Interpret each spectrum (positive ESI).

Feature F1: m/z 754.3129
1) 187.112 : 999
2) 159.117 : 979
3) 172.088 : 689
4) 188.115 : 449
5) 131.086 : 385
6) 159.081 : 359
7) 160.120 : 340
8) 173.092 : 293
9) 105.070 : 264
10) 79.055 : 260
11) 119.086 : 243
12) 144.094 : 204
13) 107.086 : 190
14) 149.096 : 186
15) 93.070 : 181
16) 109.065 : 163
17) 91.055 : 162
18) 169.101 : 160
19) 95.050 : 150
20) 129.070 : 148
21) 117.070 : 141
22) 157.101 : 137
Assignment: Low-mass fragments fit 169.101 C13H13+, 159.117 C12H15+, 157.101 C12H13+, 149.096 C10H13O+, 131.086 C10H11+, 129.070 C10H9+, 119.086 C9H11+, 117.070 C9H9+, 109.065 C7H9O+, 107.086 C8H11+, 105.070 C8H9+, 95.050 C6H7O+, 93.070 C7H9+, 91.055 C7H7+. No confident formula. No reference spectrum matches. Retention 10.4 min.

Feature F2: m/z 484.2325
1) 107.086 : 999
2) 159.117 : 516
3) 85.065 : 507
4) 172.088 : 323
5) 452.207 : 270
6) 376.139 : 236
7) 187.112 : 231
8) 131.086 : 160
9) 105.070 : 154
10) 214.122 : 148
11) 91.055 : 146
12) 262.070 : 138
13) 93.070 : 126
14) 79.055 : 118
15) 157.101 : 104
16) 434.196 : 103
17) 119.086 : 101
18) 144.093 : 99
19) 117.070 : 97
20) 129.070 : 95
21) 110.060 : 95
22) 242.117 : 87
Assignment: Tentative composition C27H34NO7+. Retention 10.4 min.
Peaks:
  79.055: C6H7+
  85.065: C5H9O+
  91.055: C7H7+
  93.070: C7H9+
  105.070: C8H9+
  107.086: C8H11+
  110.060: C6H8NO+
  117.070: C9H9+
  119.086: C9H11+
  129.070: C10H9+
  131.086: C10H11+
  157.101: C12H13+
  159.117: C12H15+
  172.088: C12H12O+•
  187.112: C13H15O+
  214.122: C14H16NO+
  242.117: C15H16NO2+
  376.139: C19H22NO7+
  434.196: C26H28NO5+ loss of CH6O2
  452.207: C26H30NO6+ loss of CH4O

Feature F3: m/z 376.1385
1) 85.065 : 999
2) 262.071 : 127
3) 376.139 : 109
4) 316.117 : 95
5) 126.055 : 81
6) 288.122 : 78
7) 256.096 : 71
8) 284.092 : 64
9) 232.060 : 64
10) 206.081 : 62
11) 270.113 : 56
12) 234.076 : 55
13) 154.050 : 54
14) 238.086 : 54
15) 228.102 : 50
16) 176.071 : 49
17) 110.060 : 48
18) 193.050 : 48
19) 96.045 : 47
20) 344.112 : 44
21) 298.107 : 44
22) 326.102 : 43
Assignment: Low-mass fragments fit 154.050 C7H8NO3+, 126.055 C6H8NO2+, 85.065 C5H9O+. No confident formula. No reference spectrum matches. Retention 10.4 min.

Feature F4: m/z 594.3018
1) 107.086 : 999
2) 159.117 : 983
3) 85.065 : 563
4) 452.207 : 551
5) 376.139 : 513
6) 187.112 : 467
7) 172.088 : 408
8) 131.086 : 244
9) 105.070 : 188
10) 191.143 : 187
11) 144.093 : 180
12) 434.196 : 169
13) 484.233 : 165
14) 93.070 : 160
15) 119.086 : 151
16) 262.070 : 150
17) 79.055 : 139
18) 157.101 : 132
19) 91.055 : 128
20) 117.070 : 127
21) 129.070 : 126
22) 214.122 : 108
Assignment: C29H44N3O10+; most likely C29H40N2O10 as [M+NH4]+. No structure assigned. Retention 10.4 min.
Peaks:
  79.055: C6H7+
  85.065: C5H9O+
  91.055: C7H7+
  93.070: C7H9+
  105.070: C8H9+
  107.086: C8H11+
  117.070: C9H9+
  119.086: C9H11+
  129.070: C10H9+
  131.086: C10H11+
  144.093: C11H12+•
  157.101: C12H13+
  159.117: C12H15+
  172.088: C12H12O+•
  187.112: C13H15O+
  191.143: C13H19O+
  214.122: C14H16NO+
  376.139: C19H22NO7+
  434.196: C26H28NO5+
  452.207: C26H30NO6+
  484.233: C27H34NO7+

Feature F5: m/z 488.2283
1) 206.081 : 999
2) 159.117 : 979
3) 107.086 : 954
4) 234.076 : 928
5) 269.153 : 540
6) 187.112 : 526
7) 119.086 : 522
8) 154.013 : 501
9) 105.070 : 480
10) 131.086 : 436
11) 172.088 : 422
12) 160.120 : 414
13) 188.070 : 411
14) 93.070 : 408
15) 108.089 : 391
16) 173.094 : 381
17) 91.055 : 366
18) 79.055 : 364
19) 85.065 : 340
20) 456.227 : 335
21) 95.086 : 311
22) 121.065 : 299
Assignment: Candidate ion formulas, none certain: C26H34NO8+, score 0.55. Assuming C26H34NO8+: fragment formulas: 269.153 C18H21O2+, 234.076 C12H12NO4+, 206.081 C11H12NO3+, 188.070 C11H10NO2+, 187.112 C13H15O+, 159.117 C12H15+, 154.013 C6H4NO4+, 131.086 C10H11+, 121.065 C8H9O+, 119.086 C9H11+, 107.086 C8H11+, 105.070 C8H9+, 95.086 C7H11+, 93.070 C7H9+, 91.055 C7H7+, 85.065 C5H9O+, 79.055 C6H7+. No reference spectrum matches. Retention 10.4 min.

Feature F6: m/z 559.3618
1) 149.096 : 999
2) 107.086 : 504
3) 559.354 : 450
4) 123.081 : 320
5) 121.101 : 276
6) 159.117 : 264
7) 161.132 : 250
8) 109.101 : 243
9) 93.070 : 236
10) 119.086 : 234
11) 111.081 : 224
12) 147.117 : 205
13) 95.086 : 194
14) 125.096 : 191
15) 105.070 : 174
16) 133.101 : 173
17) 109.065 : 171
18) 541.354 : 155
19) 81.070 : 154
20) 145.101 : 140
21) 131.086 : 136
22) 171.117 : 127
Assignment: Tentative composition C33H51O7+. Retention 10.4 min.
Peaks:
  81.070: C6H9+
  93.070: C7H9+
  95.086: C7H11+
  105.070: C8H9+
  107.086: C8H11+
  109.065: C7H9O+
  109.101: C8H13+
  111.081: C7H11O+
  119.086: C9H11+
  121.101: C9H13+
  123.081: C8H11O+
  125.096: C8H13O+
  131.086: C10H11+
  133.101: C10H13+
  145.101: C11H13+
  147.117: C11H15+
  149.096: C10H13O+
  159.117: C12H15+
  161.132: C12H17+
  171.117: C13H15+
  541.354: C33H49O6+ loss of H2O

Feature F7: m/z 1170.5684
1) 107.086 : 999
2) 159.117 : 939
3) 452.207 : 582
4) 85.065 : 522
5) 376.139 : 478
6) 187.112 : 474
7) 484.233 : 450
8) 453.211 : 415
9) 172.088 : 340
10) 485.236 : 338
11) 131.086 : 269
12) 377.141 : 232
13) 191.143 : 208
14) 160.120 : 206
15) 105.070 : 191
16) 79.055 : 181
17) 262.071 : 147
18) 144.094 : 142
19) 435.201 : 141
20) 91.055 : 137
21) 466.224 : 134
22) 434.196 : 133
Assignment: C58H84N5O20+; most likely C29H40N2O10 as [2M+NH4]+. No structure assigned. This ion alone may not settle the call. Retention 10.4 min.
Peaks:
  79.055: C6H7+
  85.065: C5H9O+
  91.055: C7H7+
  105.070: C8H9+
  107.086: C8H11+
  131.086: C10H11+
  144.094: C11H12+•
  159.117: C12H15+
  172.088: C12H12O+•
  187.112: C13H15O+
  191.143: C13H19O+
  262.071: C13H12NO5+
  376.139: C19H22NO7+
  434.196: C26H28NO5+
  435.201: C21H29N3O7+•
  452.207: C26H30NO6+
  484.233: C27H34NO7+

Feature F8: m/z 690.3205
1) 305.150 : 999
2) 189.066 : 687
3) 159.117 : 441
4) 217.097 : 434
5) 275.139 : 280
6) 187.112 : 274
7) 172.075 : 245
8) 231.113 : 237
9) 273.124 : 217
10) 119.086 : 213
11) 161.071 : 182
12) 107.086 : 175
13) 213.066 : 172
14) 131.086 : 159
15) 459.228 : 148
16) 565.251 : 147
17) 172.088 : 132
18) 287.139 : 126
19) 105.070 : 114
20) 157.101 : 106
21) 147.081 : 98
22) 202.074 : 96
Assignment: Low-mass fragments fit 159.117 C12H15+, 157.101 C12H13+, 131.086 C10H11+, 119.086 C9H11+, 107.086 C8H11+, 105.070 C8H9+. No confident formula. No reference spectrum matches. Retention 10.4 min.

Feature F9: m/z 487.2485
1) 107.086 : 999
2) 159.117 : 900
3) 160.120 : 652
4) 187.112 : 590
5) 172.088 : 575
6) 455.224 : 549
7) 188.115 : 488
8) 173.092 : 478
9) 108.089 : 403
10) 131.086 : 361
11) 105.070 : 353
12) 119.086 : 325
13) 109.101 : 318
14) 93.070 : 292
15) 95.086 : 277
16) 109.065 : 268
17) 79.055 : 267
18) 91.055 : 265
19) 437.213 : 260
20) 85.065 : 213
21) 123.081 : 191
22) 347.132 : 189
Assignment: Losses from the precursor: CH4O to 455.224. Low-mass fragments fit 159.117 C12H15+, 131.086 C10H11+, 123.081 C8H11O+, 119.086 C9H11+, 109.101 C8H13+, 109.065 C7H9O+, 107.086 C8H11+, 105.070 C8H9+, 95.086 C7H11+, 93.070 C7H9+, 91.055 C7H7+, 85.065 C5H9O+. No confident formula. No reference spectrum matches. Retention 10.4 min.

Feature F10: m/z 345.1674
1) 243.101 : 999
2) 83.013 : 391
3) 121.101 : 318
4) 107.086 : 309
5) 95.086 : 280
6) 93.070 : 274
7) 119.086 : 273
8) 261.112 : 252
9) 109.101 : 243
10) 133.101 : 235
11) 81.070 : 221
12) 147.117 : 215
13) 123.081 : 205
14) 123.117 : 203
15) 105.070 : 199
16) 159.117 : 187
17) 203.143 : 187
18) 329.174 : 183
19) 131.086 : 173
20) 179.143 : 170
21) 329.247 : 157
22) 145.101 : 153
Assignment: Low-mass fragments fit 159.117 C12H15+, 147.117 C11H15+, 145.101 C11H13+, 133.101 C10H13+, 131.086 C10H11+, 123.117 C9H15+, 123.081 C8H11O+, 121.101 C9H13+, 119.086 C9H11+, 109.101 C8H13+, 107.086 C8H11+, 105.070 C8H9+, 95.086 C7H11+, 93.070 C7H9+, 83.013 C4H3O2+, 81.070 C6H9+. Candidate ion formulas, none certain: C18H26NaO5+, score 0.17. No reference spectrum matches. Retention 10.4 min.

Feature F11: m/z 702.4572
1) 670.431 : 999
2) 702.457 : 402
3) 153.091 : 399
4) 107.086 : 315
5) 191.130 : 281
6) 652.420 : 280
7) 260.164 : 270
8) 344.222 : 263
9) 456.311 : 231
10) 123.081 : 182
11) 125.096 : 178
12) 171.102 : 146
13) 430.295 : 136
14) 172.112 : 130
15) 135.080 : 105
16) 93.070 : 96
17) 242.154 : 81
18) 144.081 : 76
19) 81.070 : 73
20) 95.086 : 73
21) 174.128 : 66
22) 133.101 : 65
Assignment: Losses from the precursor: CH4O to 670.431. Candidate ion formulas, none certain: C40H64NO9+, score 0.81. The first would be C40H63NO9 as [M+H]+. Assuming C40H64NO9+: fragments: 670.431 C39H60NO8+, 652.420 C39H58NO7+, 456.311 C28H42NO4+, 430.295 C26H40NO4+, 344.222 C21H30NO3+, 260.164 C16H22NO2+, 242.154 C16H20NO+, 174.128 C12H16N+, 172.112 C12H14N+, 171.102 C9H15O3+, 153.091 C9H13O2+, 144.081 C10H10N+, 135.080 C9H11O+, 133.101 C10H13+, 125.096 C8H13O+, 123.081 C8H11O+, 107.086 C8H11+, 95.086 C7H11+, 93.070 C7H9+, 81.070 C6H9+. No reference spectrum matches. Retention 10.5 min.

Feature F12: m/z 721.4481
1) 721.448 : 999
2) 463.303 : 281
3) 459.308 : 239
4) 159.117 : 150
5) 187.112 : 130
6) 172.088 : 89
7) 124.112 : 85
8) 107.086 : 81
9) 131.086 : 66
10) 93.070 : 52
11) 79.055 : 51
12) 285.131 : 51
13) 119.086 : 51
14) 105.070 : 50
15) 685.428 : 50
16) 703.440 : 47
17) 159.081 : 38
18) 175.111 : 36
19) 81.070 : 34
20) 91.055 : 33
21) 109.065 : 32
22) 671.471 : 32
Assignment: Losses from the precursor: H2O to 703.440, 2 H2O to 685.428. Candidate ion formulas, none certain: C35H65N2O13+, score 0.67. The first would be C35H64N2O13 as [M+H]+. Assuming C35H65N2O13+: peaks explained: 703.440 C35H63N2O12+, 685.428 C35H61N2O11+, 463.303 C22H43N2O8+, 459.308 C23H43N2O7+, 187.112 C13H15O+, 175.111 C12H15O+, 159.117 C12H15+, 159.081 C11H11O+, 131.086 C10H11+, 124.112 C8H14N+, 119.086 C9H11+, 109.065 C7H9O+, 107.086 C8H11+, 105.070 C8H9+, 93.070 C7H9+, 91.055 C7H7+, 81.070 C6H9+, 79.055 C6H7+. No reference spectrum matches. Retention 10.5 min.

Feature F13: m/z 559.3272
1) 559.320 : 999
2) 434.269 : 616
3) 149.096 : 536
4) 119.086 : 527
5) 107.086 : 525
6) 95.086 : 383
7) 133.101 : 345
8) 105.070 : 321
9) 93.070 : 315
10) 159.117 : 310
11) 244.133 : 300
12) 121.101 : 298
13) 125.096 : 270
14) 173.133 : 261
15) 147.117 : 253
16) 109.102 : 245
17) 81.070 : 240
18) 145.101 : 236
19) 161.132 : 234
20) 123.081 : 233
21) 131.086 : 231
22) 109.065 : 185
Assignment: Low-mass fragments fit 173.133 C13H17+, 161.132 C12H17+, 159.117 C12H15+, 149.096 C10H13O+, 147.117 C11H15+, 145.101 C11H13+, 133.101 C10H13+, 131.086 C10H11+, 125.096 C8H13O+, 123.081 C8H11O+, 121.101 C9H13+, 119.086 C9H11+, 109.102 C8H13+, 109.065 C7H9O+, 107.086 C8H11+, 105.070 C8H9+, 95.086 C7H11+, 93.070 C7H9+, 81.070 C6H9+. No confident formula. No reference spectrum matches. Retention 10.5 min.

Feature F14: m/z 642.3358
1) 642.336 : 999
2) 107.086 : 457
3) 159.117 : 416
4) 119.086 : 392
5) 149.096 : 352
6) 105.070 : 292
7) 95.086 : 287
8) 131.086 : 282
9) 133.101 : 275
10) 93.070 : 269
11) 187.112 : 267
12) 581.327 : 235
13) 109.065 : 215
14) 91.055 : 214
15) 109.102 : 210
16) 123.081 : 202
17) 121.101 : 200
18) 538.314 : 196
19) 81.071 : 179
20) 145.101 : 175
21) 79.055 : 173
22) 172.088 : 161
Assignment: Low-mass fragments fit 159.117 C12H15+, 149.096 C10H13O+, 145.101 C11H13+, 133.101 C10H13+, 131.086 C10H11+, 123.081 C8H11O+, 121.101 C9H13+, 119.086 C9H11+, 109.102 C8H13+, 109.065 C7H9O+, 107.086 C8H11+, 105.070 C8H9+, 95.086 C7H11+, 93.070 C7H9+, 91.055 C7H7+. No confident formula. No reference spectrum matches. Retention 10.5 min.

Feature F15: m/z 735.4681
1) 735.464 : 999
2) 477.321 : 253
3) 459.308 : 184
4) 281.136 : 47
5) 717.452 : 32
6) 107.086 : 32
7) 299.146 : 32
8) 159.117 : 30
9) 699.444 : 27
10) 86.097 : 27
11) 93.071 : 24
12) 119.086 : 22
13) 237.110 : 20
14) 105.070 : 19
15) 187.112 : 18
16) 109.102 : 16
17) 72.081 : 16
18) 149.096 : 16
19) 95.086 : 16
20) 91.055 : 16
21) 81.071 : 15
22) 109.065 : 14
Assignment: Low-mass fragments fit 159.117 C12H15+, 149.096 C10H13O+, 119.086 C9H11+, 109.102 C8H13+, 107.086 C8H11+, 105.070 C8H9+, 95.086 C7H11+, 91.055 C7H7+, 86.097 C5H12N+. No confident formula. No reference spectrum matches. Retention 10.6 min.

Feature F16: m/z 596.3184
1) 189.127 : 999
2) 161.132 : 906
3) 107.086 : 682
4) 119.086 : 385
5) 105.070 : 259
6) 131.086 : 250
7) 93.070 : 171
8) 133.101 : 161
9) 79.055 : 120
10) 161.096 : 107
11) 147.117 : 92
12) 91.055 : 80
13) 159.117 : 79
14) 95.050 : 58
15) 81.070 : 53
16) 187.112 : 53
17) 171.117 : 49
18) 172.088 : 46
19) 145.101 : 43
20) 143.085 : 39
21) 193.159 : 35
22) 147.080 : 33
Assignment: Low-mass fragments fit 161.132 C12H17+, 159.117 C12H15+, 147.117 C11H15+, 133.101 C10H13+, 131.086 C10H11+, 119.086 C9H11+, 107.086 C8H11+, 105.070 C8H9+, 95.050 C6H7O+, 93.070 C7H9+, 91.055 C7H7+, 81.070 C6H9+, 79.055 C6H7+. Candidate ion formulas, none certain: C29H46N3O10+, score 0.14. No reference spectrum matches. Retention 10.6 min.

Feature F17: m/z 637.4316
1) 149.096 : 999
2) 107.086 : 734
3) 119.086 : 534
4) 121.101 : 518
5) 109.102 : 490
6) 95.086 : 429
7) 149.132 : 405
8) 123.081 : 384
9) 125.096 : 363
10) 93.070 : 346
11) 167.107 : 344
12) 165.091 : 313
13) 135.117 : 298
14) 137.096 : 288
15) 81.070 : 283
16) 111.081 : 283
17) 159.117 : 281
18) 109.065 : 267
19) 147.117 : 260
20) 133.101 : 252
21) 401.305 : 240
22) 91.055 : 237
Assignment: Tentative composition C36H61O9+. Retention 10.6 min.
Peaks:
  81.070: C6H9+
  91.055: C7H7+
  93.070: C7H9+
  95.086: C7H11+
  107.086: C8H11+
  109.065: C7H9O+
  109.102: C8H13+
  111.081: C7H11O+
  119.086: C9H11+
  121.101: C9H13+
  123.081: C8H11O+
  125.096: C8H13O+
  133.101: C10H13+
  135.117: C10H15+
  137.096: C9H13O+
  147.117: C11H15+
  149.096: C10H13O+
  149.132: C11H17+
  159.117: C12H15+
  165.091: C10H13O2+
  167.107: C10H15O2+
  401.305: C26H41O3+

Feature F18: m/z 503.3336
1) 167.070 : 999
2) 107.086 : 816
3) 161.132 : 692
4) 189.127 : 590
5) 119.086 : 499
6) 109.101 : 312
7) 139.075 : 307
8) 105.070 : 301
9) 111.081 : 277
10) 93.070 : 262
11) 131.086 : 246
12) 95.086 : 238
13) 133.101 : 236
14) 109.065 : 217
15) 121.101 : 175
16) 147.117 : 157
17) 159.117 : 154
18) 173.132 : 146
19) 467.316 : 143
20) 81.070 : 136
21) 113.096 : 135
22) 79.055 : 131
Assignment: Low-mass fragments fit 173.132 C13H17+, 161.132 C12H17+, 159.117 C12H15+, 147.117 C11H15+, 133.101 C10H13+, 131.086 C10H11+, 121.101 C9H13+, 119.086 C9H11+, 113.096 C7H13O+, 111.081 C7H11O+, 109.101 C8H13+, 109.065 C7H9O+, 107.086 C8H11+, 105.070 C8H9+, 95.086 C7H11+, 93.070 C7H9+, 81.070 C6H9+, 79.055 C6H7+. Candidate ion formulas, none certain: C26H51N2O3S2+, score 0.17; C25H47N2O8+, score 0.08. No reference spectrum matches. Retention 10.6 min.

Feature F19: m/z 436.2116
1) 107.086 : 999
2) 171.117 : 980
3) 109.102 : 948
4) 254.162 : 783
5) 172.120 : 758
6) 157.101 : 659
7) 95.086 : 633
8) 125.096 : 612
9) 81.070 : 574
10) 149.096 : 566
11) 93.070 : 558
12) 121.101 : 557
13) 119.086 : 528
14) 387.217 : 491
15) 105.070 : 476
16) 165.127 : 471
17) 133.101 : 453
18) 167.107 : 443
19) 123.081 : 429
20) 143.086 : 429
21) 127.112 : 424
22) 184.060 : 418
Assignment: Tentative composition C26H30NO5+. This ion alone may not settle the call. Retention 10.6 min.
Peaks:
  81.070: C6H9+
  93.070: C7H9+
  95.086: C7H11+
  105.070: C8H9+
  107.086: C8H11+
  109.102: C8H13+
  119.086: C9H11+
  121.101: C9H13+
  123.081: C8H11O+
  125.096: C8H13O+
  127.112: C8H15O+
  133.101: C10H13+
  143.086: C11H11+
  149.096: C10H13O+
  157.101: C12H13+
  165.127: C11H17O+
  167.107: C10H15O2+
  171.117: C13H15+
  184.060: C8H10NO4+

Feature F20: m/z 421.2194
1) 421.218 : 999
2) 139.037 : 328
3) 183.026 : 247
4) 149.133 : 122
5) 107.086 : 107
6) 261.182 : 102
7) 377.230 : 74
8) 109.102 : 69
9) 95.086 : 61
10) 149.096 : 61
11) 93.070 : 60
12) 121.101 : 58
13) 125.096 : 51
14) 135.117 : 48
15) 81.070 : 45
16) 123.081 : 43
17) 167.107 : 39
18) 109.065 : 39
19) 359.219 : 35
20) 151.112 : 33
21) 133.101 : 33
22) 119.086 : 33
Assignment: Tentatively Neorustmicin B, CCC1OC(=O)C(C)C(=O)C2(O)COC(OC)(CC(C)CC(C)=CC1(C)O)C2 or a related isomer (C21H34O7, [M+Na]+). Retention 10.6 min.
Peaks:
  81.070: C6H9+
  93.070: C7H9+
  95.086: C7H11+
  107.086: C8H11+
  109.065: C7H9O+
  109.102: C8H13+
  119.086: C9H11+
  121.101: C9H13+
  123.081: C8H11O+
  125.096: C8H13O+
  133.101: C10H13+
  135.117: C10H15+
  139.037: C5H8NaO3+
  149.096: C10H13O+
  149.133: C11H17+
  151.112: C10H15O+
  167.107: C10H15O2+
  183.026: C6H8NaO5+
  261.182: C15H26NaO2+
  377.230: C20H34NaO5+ loss of CO2
  421.218: C21H34NaO7+ (precursor)
Possible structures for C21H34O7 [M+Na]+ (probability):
  Neorustmicin B, CCC1OC(=O)C(C)C(=O)C2(O)COC(OC)(CC(C)CC(C)=CC1(C)O)C2, p=24%
  something else, p=76%

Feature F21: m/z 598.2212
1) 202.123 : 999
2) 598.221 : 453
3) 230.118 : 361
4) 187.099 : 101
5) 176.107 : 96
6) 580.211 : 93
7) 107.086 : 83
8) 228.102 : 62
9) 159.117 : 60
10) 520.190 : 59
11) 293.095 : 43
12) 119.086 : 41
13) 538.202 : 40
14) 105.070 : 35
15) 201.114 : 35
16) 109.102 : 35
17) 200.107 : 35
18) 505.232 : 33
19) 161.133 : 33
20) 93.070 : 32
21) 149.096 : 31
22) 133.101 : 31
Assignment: Low-mass fragments fit 159.117 C12H15+, 107.086 C8H11+. No confident formula. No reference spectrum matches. Retention 10.6 min.

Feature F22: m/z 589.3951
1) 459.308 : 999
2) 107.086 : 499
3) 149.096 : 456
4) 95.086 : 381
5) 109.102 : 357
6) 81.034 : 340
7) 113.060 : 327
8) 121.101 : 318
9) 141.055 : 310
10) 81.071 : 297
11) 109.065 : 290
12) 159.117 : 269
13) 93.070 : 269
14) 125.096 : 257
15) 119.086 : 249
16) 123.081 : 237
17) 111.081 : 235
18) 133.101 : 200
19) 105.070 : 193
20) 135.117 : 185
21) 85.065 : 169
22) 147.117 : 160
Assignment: Low-mass fragments fit 159.117 C12H15+, 149.096 C10H13O+, 147.117 C11H15+, 141.055 C7H9O3+, 135.117 C10H15+, 133.101 C10H13+, 125.096 C8H13O+, 123.081 C8H11O+, 121.101 C9H13+, 119.086 C9H11+, 113.060 C6H9O2+, 111.081 C7H11O+, 109.102 C8H13+, 109.065 C7H9O+, 107.086 C8H11+, 105.070 C8H9+, 95.086 C7H11+, 93.070 C7H9+. No confident formula. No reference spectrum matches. Retention 10.6 min.

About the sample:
Sample origin: Streptomyces sp. 11-1-2
MS platform: Q Exactive
Study design: Streptomyces sp. 11-1-2, a potato scab pathogen, was cultured on two nutrient-rich agar media to profile its specialized metabolites, including the phytotoxins nigericin and geldanamycin. Extracts from strain cultures were compared with medium-only controls.
Sample: strain: 11-1-2; time: 14 days; material: agar culture ethyl acetate extract; genotype: wild type; medium: yeast extract-malt extract-starch agar
Data set: Metabolomics of plant pathogen Streptomyces sp. 11-1-2
Keywords: Streptomyces, Phytotoxin, Plant pathogen, metabolomics
